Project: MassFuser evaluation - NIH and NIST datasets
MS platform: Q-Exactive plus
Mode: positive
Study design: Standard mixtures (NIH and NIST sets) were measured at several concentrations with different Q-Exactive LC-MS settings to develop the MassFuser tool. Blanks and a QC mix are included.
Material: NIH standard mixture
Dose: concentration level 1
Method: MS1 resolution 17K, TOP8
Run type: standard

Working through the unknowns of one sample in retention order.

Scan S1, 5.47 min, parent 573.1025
(573.1019, 12) [C30H21O12+ (precursor)];
(499.1023, 15) [C28H19O9+ (loss of C2H2O3)];
(351.0515, 12) [C19H11O7+];
(347.0146, 11);
(323.0536, 9) [C18H11O6+];
(302.0728, 5);
(301.0702, 100) [C16H13O6+];
(301.0356, 4) [C15H9O7+];
(273.0749, 6) [C15H13O5+];
(271.0232, 5);
(243.0278, 17) [C13H7O5+];
(165.0547, 5) [C9H9O3+];
(153.0547, 5) [C8H9O3+];
(153.0186, 24) [C7H5O4+];
(139.0758, 5);
(138.0674, 19) [C8H10O2+•];
(137.0603, 10) [C8H9O2+];
(125.0602, 4) [C7H9O2+]
Result: Best ion formula, uncertain: C30H21O12+. Estimated probability 0.71.

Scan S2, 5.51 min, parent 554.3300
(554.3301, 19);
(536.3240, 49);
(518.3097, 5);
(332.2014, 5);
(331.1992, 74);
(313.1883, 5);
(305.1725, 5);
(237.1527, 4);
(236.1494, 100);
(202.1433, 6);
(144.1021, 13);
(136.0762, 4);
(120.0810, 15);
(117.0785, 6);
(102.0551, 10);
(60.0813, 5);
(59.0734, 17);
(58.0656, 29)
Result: By mass alone: 144.1021 C7H14NO2+, 120.0810 C8H10N+, 102.0551 C4H8NO2+, 58.0656 C3H8N+. Tentative formulas, best first: C29H48NO9+ 0.19.

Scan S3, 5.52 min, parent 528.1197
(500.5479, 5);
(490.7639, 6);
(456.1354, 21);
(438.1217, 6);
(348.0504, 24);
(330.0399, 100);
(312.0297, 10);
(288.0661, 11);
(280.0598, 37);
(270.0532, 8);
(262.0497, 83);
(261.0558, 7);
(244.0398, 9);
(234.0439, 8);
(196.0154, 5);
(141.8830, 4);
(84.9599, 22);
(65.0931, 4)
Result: Tentative formulas, best first: C22H28NO10P2+ 0.22; C26H23N3NaO6S+ 0.10.

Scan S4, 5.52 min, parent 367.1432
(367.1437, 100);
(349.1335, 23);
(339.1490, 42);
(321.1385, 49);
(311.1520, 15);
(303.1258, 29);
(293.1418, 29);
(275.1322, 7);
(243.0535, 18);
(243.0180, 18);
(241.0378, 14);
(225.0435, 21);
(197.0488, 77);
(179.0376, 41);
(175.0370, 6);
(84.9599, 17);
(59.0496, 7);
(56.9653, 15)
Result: Likely calcium adduct ion: CaC17H27O6+. Estimated probability 0.60.

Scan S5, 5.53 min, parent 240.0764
(240.0768, 100) [C13H10N3O2+ (precursor)];
(225.0468, 5);
(212.0822, 7) [C12H10N3O+ (loss of CO)];
(207.0353, 12);
(200.0539, 3);
(199.0501, 53) [C11H7N2O2+ (loss of C2H3N)];
(194.9439, 3);
(185.8398, 3);
(180.9844, 11);
(171.0556, 51) [C10H7N2O+ (loss of C3H3NO)];
(163.1122, 19);
(163.0751, 3);
(130.0293, 7);
(119.0855, 3);
(105.0337, 6) [C7H5O+];
(93.0702, 5);
(84.9600, 4);
(67.0545, 4)
Result: Best ion formula, uncertain: C13H10N3O2+. Estimated probability 0.84.

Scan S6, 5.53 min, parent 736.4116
(352.3214, 70) [C22H42NO2+];
(334.3104, 100) [C22H40NO+];
(316.3000, 23) [C22H38N+];
(186.1489, 27) [C10H20NO2+];
(173.0446, 22) [C7H9O5+];
(159.0290, 44) [C6H7O5+];
(135.1169, 26) [C10H15+];
(133.1012, 24) [C10H13+];
(121.1012, 22) [C9H13+];
(109.1012, 38) [C8H13+];
(107.0856, 32) [C8H11+];
(95.0856, 60) [C7H11+];
(93.0700, 30) [C7H9+];
(81.0701, 60) [C6H9+];
(74.0603, 71) [C3H8NO+];
(70.0655, 39) [C4H8N+];
(69.0702, 30) [C5H9+];
(57.0704, 25) [C4H9+]
Result: Best ion formula, uncertain: C35H62NO15+. Estimated probability 0.80.

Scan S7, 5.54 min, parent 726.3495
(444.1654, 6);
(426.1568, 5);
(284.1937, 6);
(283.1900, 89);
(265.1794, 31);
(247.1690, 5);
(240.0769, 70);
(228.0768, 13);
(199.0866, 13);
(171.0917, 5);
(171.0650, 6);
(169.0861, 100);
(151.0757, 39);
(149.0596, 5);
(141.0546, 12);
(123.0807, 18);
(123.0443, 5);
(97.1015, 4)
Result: By mass alone: 171.0917 C11H11N2+, 141.0546 C7H9O3+, 123.0807 C8H11O+, 123.0443 C7H7O2+.

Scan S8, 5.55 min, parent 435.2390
(399.2179, 19) [C24H31O5+ (loss of 2 H2O)];
(395.1703, 45);
(305.1736, 18) [C18H25O4+];
(235.1339, 27) [C14H19O3+];
(197.0811, 100) [C10H13O4+];
(181.0861, 17) [C10H13O3+];
(161.0959, 16) [C11H13O+];
(159.1170, 17) [C12H15+];
(155.0702, 61) [C8H11O3+];
(153.0552, 17) [C8H9O3+];
(151.1117, 18) [C10H15O+];
(145.0860, 31) [C7H13O3+];
(133.1012, 37) [C10H13+];
(123.0806, 19) [C8H11O+];
(119.0855, 47) [C9H11+];
(111.0441, 17) [C6H7O2+];
(97.0649, 41) [C6H9O+];
(83.0493, 33) [C5H7O+]
Result: [M+H]+ of C24H34O7; a weak lead is Penicyrone B, COc1c(C)c(C(C)(O)C=C(C)C(O)C(C)=CC2(C)OC(C)C3(C)OC23)oc(=O)c1C or something close to it. Estimated probability 0.64.
Candidates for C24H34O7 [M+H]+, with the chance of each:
  Penicyrone B, COc1c(C)c(C(C)(O)C=C(C)C(O)C(C)=CC2(C)OC(C)C3(C)OC23)oc(=O)c1C: 20%
  Verrucosidinol, COc1c(C)c(C(C)(O)C(O)C(C)=CC(C)=CC2(C)OC(C)C3(C)OC23)oc(=O)c1C: 8%
  Methyl norpenicyrone, COc1cc(=O)oc(C(C)(O)C=C(C)C(OC)C(C)=CC2(C)OC(C)C3(C)OC23)c1C: 3%
  not listed: 69%

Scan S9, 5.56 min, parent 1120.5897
(439.3575, 47) [C30H47O2+];
(249.1845, 9) [C16H25O2+];
(247.1691, 9) [C16H23O2+];
(205.1949, 17) [C15H25+];
(203.1797, 30) [C15H23+];
(201.1640, 12) [C15H21+];
(191.1795, 63) [C14H23+];
(189.1640, 14) [C14H21+];
(147.0652, 20) [C6H11O4+];
(145.0496, 13) [C6H9O4+];
(129.0546, 60) [C6H9O3+];
(127.0391, 13) [C6H7O3+];
(111.0441, 12) [C6H7O2+];
(109.1013, 9) [C8H13+];
(95.0856, 10) [C7H11+];
(85.0285, 100) [C4H5O2+];
(83.0493, 15) [C5H7O+];
(71.0495, 42) [C4H7O+]
Result: [M+NH4]+ of C54H86O23; a weak lead is CC1OC(OC2C(CO)OC(OC(=O)C34CCC(C)(C)CC3C3=CCC5C6(C)CCC(OC7OC(C(=O)O)C(O)C(O)C7OC7OC(CO)C(O)C(O)C7O)C(C)(C)C6CCC5(C)C3(C)CC4)C(O)C2O)C(O)C(O)C1O or something close to it. Likely class: Prenol lipids. Estimated probability 0.53.
Candidates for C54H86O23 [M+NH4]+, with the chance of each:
  Cyaonoside A, CC1OC(OC2C(O)C(C(=O)O)OC(OC3CCC4(C)C(CCC5(C)C4CC=C4C6CC(C)(C)CCC6(C(=O)OC6OC(CO)C(O)C(O)C6O)CCC45C)C3(C)C)C2OC2OC(CO)C(O)C(O)C2O)C(O)C(O)C1O: 21%
  CC1OC(OC2C(OC3C(OC4CCC5(C)C(CCC6(C)C5CC=C5C7CC(C)(C)CCC7(C(=O)OC7OC(CO)C(O)C(O)C7O)CCC56C)C4(C)C)OC(C(=O)O)C(O)C3O)OC(CO)C(O)C2O)C(O)C(O)C1O: 19%
  CC1OC(OC2C(O)C(CO)OC(OC3C(OC4CCC5(C)C(CCC6(C)C5CC=C5C7CC(C)(C)CCC7(C(=O)OC7OC(CO)C(O)C(O)C7O)CCC56C)C4(C)C)OC(C(=O)O)C(O)C3O)C2O)C(O)C(O)C1O: 9%
  CC1OC(OC2C(CO)OC(OC(=O)C34CCC(C)(C)CC3C3=CCC5C6(C)CCC(OC7OC(C(=O)O)C(O)C(O)C7OC7OC(CO)C(O)C(O)C7O)C(C)(C)C6CCC5(C)C3(C)CC4)C(O)C2O)C(O)C(O)C1O: 6%
  not listed: 45%

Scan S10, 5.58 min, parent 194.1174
(194.1177, 100) [C11H16NO2+ (precursor)];
(182.0232, 5);
(177.0552, 2);
(173.0181, 2);
(170.9733, 2);
(142.9781, 1);
(136.0476, 2);
(135.0441, 58) [C8H7O2+ (loss of C3H9N)];
(116.0018, 1);
(107.0854, 1);
(107.0492, 3) [C7H7O+ (loss of C4H9NO)];
(99.9869, 1);
(97.9914, 2);
(89.0594, 1);
(70.9808, 2);
(58.9609, 6);
(58.0656, 18) [C3H8N+];
(56.9653, 7)
Result: Likely formula C11H15NO2 ([M+H]+, ion C11H16NO2+). A better scan would help confirm this. Estimated probability 0.82.

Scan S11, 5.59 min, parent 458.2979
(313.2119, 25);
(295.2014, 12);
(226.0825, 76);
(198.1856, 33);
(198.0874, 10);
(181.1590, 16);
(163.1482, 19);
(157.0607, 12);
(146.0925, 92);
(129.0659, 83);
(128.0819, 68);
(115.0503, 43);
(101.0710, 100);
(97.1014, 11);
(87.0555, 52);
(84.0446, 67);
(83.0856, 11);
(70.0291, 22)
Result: By mass alone: 163.1482 C12H19+, 157.0607 C6H9N2O3+, 146.0925 C5H12N3O2+, 129.0659 C5H9N2O2+, 128.0819 C5H10N3O+, 115.0503 C4H7N2O2+, 101.0710 C4H9N2O+, 97.1014 C7H13+, 87.0555 C3H7N2O+, 84.0446 C4H6NO+, 83.0856 C6H11+, 70.0291 C3H4NO+. Commonly read as 84.0446 (glutamate or glutamine fragment), though other structures fit. Tentative formulas, best first: C21H40N5O6+ 0.45.

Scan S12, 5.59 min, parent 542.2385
(542.2395, 100) [C29H36NO9+ (precursor)];
(340.0924, 4);
(318.1129, 7) [C20H16NO3+];
(301.1416, 3);
(283.1335, 13) [C18H19O3+];
(281.0535, 5);
(265.1229, 16) [C18H17O2+];
(239.1439, 3);
(237.1278, 3);
(215.0705, 4) [C13H11O3+];
(210.0188, 4);
(202.0501, 26) [C11H8NO3+];
(197.0970, 3);
(190.0502, 4) [C10H8NO3+];
(148.0395, 80) [C8H6NO2+];
(137.0236, 4) [C7H5O3+];
(122.0601, 12) [C7H8NO+];
(106.0288, 20) [C6H4NO+]
Result: [M+H]+ of C29H35NO9; a weak lead is 11-deacetyl pyripyropene A, CC(=O)OC1CCC2(C)C(CC(OC(C)=O)C3(C)Oc4cc(-c5cccnc5)oc(=O)c4C(O)C23)C1(C)CO or something close to it. Likely class: Steroids and steroid derivatives. Estimated probability 0.52.
Candidates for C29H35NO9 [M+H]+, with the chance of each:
  7-deacetylpyripyropene A, CC(=O)OCC1(C)C(OC(C)=O)CCC2(C)C1CC(O)C1(C)Oc3cc(-c4cccnc4)oc(=O)c3C(O)C21: 27%
  1-deacetylpyripyropene A, CC(=O)OCC1(C)C(O)CCC2(C)C1CC(OC(C)=O)C1(C)Oc3cc(-c4cccnc4)oc(=O)c3C(O)C21: 15%
  11-deacetyl pyripyropene A, CC(=O)OC1CCC2(C)C(CC(OC(C)=O)C3(C)Oc4cc(-c5cccnc5)oc(=O)c4C(O)C23)C1(C)CO: 5%
  not listed: 53%

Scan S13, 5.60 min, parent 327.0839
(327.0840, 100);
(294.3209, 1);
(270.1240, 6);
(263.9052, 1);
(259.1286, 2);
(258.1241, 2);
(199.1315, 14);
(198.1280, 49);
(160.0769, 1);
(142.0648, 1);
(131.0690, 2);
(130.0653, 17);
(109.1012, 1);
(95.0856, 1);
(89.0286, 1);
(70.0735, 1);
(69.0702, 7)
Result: By mass alone: 130.0653 C9H8N+, 69.0702 C5H9+. Commonly read as 130.0653 (indole methylene), though other structures fit.

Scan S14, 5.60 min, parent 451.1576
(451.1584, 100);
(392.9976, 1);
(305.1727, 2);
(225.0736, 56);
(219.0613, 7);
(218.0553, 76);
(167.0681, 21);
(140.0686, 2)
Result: No confident match or formula.

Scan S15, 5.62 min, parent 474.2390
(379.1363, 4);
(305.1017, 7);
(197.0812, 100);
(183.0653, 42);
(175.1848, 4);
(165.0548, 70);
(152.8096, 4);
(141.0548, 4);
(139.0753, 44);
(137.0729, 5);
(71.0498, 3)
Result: Tentative formulas, best first: C28H32N3O4+ 0.41.

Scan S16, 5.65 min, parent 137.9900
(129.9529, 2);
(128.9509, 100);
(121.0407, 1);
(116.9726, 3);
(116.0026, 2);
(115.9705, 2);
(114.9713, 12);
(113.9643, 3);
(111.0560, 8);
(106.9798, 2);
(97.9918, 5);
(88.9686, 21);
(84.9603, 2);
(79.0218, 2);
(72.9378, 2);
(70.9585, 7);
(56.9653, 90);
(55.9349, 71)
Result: Likely inorganic or metal-containing ion. Estimated probability 0.80.

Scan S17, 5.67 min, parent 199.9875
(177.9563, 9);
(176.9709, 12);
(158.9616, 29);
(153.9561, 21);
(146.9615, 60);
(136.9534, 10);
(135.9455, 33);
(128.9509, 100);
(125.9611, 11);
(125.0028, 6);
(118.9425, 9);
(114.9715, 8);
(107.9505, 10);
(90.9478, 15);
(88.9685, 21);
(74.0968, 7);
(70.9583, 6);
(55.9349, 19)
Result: Likely inorganic or metal-containing ion. Estimated probability 0.80.

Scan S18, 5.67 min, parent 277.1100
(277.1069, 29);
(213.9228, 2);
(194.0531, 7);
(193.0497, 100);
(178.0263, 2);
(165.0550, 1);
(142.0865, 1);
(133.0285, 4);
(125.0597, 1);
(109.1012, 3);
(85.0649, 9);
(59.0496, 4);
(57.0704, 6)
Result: By mass alone: 85.0649 C5H9O+, 57.0704 C4H9+.

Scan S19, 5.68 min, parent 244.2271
(244.2272, 5) [C14H30NO2+ (precursor)];
(227.2205, 9);
(226.2168, 100) [C14H28NO+ (loss of H2O)];
(213.0912, 28);
(203.1070, 2);
(195.0805, 6);
(185.0963, 16);
(185.0613, 2);
(180.9844, 7);
(171.0806, 5);
(162.9736, 5);
(100.0757, 2);
(85.1016, 9) [C6H13+];
(84.9598, 6);
(74.0968, 14) [C4H12N+];
(71.0858, 18) [C5H11+];
(69.0703, 2);
(57.0704, 32) [C4H9+]
Result: Likely formula C14H29NO2 ([M+H]+, ion C14H30NO2+). Likely class: Fatty Acyls. Estimated probability 0.70.

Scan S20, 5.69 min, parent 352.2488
(352.2493, 27) [C20H34NO4+ (precursor)];
(307.1898, 13) [C18H27O4+ (loss of C2H7N)];
(289.1795, 32) [C18H25O3+ (loss of C2H9NO)];
(271.1694, 43) [C18H23O2+ (loss of C2H11NO2)];
(253.1590, 30) [C18H21O+ (loss of C2H13NO3)];
(235.1478, 18) [C18H19+];
(229.1589, 48);
(225.1633, 16) [C17H21+];
(211.1483, 51);
(209.1326, 7);
(187.1481, 15) [C14H19+];
(186.1369, 8);
(185.1326, 100) [C14H17+];
(169.1014, 7) [C13H13+];
(159.1169, 62) [C12H15+];
(145.1016, 9) [C11H13+];
(143.0858, 6) [C11H11+];
(143.0706, 8) [C7H11O3+]
Result: Best ion formula, uncertain: C20H34NO4+. Estimated probability 0.69.
Candidates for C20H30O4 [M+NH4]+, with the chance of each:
  CCOC1CCC=C2C=CC(C)C(CCC3CC(O)CC(=O)O3)C21 (in silico): 15%
  not listed: 85%

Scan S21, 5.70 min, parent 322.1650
(305.2316, 3);
(304.2263, 36);
(278.1102, 7);
(277.1068, 82) [C15H17O5+ (loss of C2H7N)];
(272.2018, 7);
(248.1011, 2);
(233.2931, 2);
(222.1329, 2);
(194.0526, 3);
(193.0496, 100) [C10H9O4+];
(179.0679, 3);
(92.8731, 2);
(85.0650, 10) [C5H9O+];
(81.0703, 2);
(72.8748, 1);
(59.0498, 2);
(57.0704, 3)
Result: Likely formula C17H20O5 ([M+NH4]+, ion C17H24NO5+). Estimated probability 0.78.

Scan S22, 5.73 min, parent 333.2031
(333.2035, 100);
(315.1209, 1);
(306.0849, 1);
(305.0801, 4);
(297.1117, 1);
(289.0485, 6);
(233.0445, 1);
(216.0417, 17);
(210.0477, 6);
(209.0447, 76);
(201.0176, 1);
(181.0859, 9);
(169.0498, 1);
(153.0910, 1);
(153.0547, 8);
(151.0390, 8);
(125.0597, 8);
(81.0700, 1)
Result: Best ion formula, uncertain: C18H30NaO4+. The call may need more than this one scan.

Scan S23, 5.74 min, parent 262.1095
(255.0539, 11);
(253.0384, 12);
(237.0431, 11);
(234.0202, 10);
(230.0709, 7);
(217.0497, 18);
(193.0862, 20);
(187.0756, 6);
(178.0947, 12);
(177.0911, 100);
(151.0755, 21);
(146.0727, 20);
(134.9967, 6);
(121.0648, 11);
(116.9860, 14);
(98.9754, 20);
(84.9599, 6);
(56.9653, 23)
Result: No confident match or formula.

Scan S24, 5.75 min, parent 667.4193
(550.2614, 3);
(464.1760, 3);
(461.3882, 3);
(417.0461, 2);
(412.3665, 3);
(362.2392, 14);
(361.2355, 100) [C20H34NaO4+];
(329.1723, 37) [C18H26NaO4+];
(84.9758, 2)
Result: Best ion formula, uncertain: C38H60NaO8+. Estimated probability 0.59.

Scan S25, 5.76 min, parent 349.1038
(349.1052, 100) [C19H18NaO5+ (precursor)];
(345.0279, 3);
(331.0943, 4) [C19H16NaO4+ (loss of H2O)];
(308.0801, 4);
(291.0728, 2);
(290.0695, 15);
(288.0594, 1);
(272.0589, 1);
(193.0870, 1) [C11H13O3+];
(191.1058, 2) [C12H15O2+];
(178.0945, 1);
(177.0912, 20) [C11H13O2+];
(172.1333, 1);
(151.0754, 5) [C9H11O2+];
(146.0724, 5) [C10H10O+•];
(137.0235, 1) [C7H5O3+];
(121.0649, 4) [C8H9O+];
(119.0853, 1)
Result: Likely formula C19H18O5 ([M+Na]+, ion C19H18NaO5+). Another ion of the same compound would help confirm this. Estimated probability 0.87.
